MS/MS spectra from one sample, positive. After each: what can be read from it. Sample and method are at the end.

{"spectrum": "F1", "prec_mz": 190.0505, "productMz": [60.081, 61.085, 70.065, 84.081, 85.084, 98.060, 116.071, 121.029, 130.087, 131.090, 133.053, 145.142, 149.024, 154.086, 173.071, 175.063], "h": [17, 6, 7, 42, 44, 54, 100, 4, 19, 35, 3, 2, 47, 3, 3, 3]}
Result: Ion formula probably C10H8NO3+. This spectrum alone may not be enough to confirm it. Much of the strong signal is not assigned to this ion. The spectrum may be mixed. Elutes at 12.5 min. CE 40.

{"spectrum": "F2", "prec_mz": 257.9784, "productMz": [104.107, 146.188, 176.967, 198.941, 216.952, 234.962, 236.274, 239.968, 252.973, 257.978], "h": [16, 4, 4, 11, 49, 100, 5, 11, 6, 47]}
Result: Reads as inorganic or metal-containing ion. (p = 0.80). Elutes at 12.5 min. CE 40.

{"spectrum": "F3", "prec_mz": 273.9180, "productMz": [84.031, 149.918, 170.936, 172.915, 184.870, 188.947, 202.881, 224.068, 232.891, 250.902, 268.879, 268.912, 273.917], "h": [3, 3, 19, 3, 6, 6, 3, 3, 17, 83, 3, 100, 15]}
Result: Reads as inorganic or metal-containing ion. (p = 0.80). Elutes at 12.5 min. CE 40.

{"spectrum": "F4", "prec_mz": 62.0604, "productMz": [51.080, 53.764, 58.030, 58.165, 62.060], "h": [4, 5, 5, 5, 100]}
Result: Ion formula C2H8NO+; adduct and structure open. May be an in-source fragment. Elutes at 12.5 min. CE 40.

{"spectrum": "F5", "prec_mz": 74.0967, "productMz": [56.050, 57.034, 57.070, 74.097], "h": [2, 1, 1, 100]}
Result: Ion formula probably C4H12N+. Elutes at 12.5 min. CE 40.

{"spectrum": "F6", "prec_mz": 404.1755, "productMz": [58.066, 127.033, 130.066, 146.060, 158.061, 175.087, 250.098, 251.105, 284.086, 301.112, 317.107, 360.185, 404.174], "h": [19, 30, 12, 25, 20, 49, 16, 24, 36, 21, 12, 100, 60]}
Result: Losses from the precursor: CO2 to 360.185. By mass alone: 130.066 C9H8N+, 58.066 C3H8N+. No formula scored well. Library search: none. Elutes at 12.5 min. CE 40.

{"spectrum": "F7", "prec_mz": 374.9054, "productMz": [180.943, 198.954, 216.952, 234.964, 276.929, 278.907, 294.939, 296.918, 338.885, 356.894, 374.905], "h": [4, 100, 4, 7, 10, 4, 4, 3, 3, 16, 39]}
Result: Reads as inorganic or metal-containing ion. (p = 0.80) The spectrum may be mixed. Elutes at 12.5 min. CE 40.

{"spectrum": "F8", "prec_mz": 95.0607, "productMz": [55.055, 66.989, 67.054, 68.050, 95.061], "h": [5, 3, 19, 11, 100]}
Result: Ion C5H7N2+, likely [M+H]+ of C5H6N2; structure open. Elutes at 12.5 min. CE 40.

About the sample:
MS platform: Thermo Q Exactive HF-X Orbitrap
Study design: Mice were infected intraperitoneally with Escherichia coli and serum was collected 48 hours later to study changes in microbial metabolites. Infected mice are compared with uninfected controls by non-targeted metabolomics.
Method: positive ion data-dependent MS/MS
Run type: pooled QC
Sample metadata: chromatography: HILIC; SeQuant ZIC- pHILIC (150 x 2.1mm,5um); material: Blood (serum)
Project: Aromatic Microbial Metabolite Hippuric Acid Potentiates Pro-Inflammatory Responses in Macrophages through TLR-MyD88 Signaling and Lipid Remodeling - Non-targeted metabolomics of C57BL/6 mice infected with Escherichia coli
